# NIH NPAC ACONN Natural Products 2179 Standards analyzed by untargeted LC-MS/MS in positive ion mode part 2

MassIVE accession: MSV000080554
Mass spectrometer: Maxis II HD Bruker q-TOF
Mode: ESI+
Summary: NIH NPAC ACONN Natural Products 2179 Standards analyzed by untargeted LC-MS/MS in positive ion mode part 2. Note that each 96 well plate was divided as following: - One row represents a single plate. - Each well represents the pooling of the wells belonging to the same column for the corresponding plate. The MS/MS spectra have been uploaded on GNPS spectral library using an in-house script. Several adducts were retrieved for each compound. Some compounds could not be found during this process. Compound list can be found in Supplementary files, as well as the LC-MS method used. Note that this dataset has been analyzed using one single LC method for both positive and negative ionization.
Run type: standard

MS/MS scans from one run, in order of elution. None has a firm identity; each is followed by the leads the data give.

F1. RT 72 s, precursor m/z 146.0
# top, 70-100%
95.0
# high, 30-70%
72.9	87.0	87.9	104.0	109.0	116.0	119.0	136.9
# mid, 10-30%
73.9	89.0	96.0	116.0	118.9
Likely inorganic or metal-containing ion. This scan alone may not settle the call. Estimated probability 0.72.

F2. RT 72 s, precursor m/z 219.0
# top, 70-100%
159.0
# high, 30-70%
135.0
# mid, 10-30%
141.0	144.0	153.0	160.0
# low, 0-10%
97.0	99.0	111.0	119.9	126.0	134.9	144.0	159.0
Likely inorganic or metal-containing ion. This scan alone may not settle the call. Estimated probability 0.78.

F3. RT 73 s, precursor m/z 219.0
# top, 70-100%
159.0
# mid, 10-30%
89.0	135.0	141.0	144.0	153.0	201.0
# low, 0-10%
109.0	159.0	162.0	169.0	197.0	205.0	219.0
Likely inorganic or metal-containing ion. This scan alone may not settle the call. Estimated probability 0.77.

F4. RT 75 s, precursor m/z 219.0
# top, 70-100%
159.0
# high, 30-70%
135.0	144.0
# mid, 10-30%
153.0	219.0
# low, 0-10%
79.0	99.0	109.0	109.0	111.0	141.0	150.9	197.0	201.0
Likely inorganic or metal-containing ion. This scan alone may not settle the call. Estimated probability 0.73.

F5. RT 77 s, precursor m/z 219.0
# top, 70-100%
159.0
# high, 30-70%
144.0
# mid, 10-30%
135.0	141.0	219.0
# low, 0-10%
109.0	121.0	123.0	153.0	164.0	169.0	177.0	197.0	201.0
Likely inorganic or metal-containing ion. This scan alone may not settle the call. Estimated probability 0.75.

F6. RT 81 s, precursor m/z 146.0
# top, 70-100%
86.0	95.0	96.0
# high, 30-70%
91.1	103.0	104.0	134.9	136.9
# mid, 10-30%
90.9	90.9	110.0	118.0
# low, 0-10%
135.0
Likely inorganic or metal-containing ion. This scan alone may not settle the call. Estimated probability 0.52.

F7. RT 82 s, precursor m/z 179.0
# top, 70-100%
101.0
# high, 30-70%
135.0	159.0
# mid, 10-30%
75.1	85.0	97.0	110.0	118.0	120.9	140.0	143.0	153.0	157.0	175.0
Tentative composition C4H12NaO2S2+. This scan alone may not settle the call.

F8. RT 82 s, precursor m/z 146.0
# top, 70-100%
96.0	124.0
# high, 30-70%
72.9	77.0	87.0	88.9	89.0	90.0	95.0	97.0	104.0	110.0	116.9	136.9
Likely inorganic or metal-containing ion. This scan alone may not settle the call. Estimated probability 0.56.

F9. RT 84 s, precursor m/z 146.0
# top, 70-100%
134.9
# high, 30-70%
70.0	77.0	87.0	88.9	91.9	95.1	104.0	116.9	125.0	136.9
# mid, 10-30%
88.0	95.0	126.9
Likely inorganic or metal-containing ion. This scan alone may not settle the call. Estimated probability 0.52.

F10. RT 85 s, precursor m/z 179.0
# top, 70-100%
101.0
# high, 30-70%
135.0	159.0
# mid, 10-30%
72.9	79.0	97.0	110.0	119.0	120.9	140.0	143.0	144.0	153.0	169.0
Tentative composition C4H12NaO2S2+. This scan alone may not settle the call.

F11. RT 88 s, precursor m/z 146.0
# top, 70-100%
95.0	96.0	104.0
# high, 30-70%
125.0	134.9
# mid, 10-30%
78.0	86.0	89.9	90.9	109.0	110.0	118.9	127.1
Likely inorganic or metal-containing ion. This scan alone may not settle the call. Estimated probability 0.52.

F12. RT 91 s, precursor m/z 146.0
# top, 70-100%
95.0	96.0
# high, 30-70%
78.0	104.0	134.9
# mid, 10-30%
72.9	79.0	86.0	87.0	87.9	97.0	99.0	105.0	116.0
Likely inorganic or metal-containing ion. This scan alone may not settle the call. Estimated probability 0.66.

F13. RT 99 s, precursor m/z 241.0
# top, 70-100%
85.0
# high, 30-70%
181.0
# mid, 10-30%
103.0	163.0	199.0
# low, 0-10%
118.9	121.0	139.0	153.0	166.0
Likely inorganic or metal-containing ion. Estimated probability 0.80.

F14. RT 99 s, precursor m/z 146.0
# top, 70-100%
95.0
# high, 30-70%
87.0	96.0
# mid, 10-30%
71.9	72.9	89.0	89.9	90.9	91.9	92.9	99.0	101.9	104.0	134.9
Likely inorganic or metal-containing ion. This scan alone may not settle the call. Estimated probability 0.56.

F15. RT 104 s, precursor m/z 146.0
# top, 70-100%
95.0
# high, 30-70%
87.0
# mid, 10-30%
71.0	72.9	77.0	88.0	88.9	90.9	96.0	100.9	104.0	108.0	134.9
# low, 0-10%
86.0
Likely inorganic or metal-containing ion. This scan alone may not settle the call. Estimated probability 0.56.

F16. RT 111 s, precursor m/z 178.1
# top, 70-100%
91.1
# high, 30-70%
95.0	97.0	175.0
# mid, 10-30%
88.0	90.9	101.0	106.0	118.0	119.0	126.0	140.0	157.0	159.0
Assigned ions: 119.0 C8H7O+, 91.1 C7H7+. Tentative composition C11H16NO+.

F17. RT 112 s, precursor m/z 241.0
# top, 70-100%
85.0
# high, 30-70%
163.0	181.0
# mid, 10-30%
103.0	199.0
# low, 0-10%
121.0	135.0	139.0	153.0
Likely inorganic or metal-containing ion. Estimated probability 0.80.

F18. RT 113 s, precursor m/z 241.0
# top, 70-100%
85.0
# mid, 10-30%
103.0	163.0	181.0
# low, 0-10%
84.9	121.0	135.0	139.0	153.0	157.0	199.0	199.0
Likely inorganic or metal-containing ion. Estimated probability 0.80.

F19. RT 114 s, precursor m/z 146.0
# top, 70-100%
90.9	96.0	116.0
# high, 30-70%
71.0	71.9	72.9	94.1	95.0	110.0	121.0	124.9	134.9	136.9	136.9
Likely inorganic or metal-containing ion. This scan alone may not settle the call. Estimated probability 0.50.

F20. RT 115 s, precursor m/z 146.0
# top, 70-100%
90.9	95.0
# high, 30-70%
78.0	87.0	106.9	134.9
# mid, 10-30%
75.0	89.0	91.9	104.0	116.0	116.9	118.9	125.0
Likely inorganic or metal-containing ion. This scan alone may not settle the call. Estimated probability 0.73.

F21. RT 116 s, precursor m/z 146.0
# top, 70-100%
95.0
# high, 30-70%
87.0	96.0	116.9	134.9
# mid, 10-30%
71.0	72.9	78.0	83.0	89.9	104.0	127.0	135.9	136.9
Likely inorganic or metal-containing ion. This scan alone may not settle the call. Estimated probability 0.76.

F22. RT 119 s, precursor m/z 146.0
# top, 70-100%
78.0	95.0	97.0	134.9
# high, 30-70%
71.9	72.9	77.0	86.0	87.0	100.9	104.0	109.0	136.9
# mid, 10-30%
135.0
Likely inorganic or metal-containing ion. This scan alone may not settle the call. Estimated probability 0.69.

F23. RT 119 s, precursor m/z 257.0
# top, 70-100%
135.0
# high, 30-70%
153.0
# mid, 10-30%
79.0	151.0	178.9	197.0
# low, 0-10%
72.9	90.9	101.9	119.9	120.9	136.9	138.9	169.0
Likely inorganic or metal-containing ion. Estimated probability 0.80.

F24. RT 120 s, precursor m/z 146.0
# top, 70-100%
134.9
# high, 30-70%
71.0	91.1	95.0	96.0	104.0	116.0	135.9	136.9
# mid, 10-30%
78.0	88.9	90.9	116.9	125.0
Likely inorganic or metal-containing ion. This scan alone may not settle the call. Estimated probability 0.75.

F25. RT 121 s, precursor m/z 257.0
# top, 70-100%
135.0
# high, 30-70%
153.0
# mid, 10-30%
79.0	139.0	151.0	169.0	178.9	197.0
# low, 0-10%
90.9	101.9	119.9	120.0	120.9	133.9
Likely inorganic or metal-containing ion. Estimated probability 0.80.

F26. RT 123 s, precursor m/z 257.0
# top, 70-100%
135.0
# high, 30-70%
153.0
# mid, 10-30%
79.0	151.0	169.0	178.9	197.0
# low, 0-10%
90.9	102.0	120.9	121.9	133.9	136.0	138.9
Likely inorganic or metal-containing ion. Estimated probability 0.80.

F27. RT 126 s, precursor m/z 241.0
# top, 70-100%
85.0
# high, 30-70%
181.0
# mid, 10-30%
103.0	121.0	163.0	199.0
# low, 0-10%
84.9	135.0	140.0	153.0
Likely inorganic or metal-containing ion. Estimated probability 0.80.

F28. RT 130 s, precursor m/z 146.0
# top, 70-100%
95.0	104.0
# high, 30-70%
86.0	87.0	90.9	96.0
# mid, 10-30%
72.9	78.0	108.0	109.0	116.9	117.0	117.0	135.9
Likely inorganic or metal-containing ion. This scan alone may not settle the call. Estimated probability 0.74.

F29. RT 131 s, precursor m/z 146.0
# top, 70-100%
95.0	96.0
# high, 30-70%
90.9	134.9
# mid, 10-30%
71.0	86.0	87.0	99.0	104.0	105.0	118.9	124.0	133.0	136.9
Likely inorganic or metal-containing ion. This scan alone may not settle the call. Estimated probability 0.74.
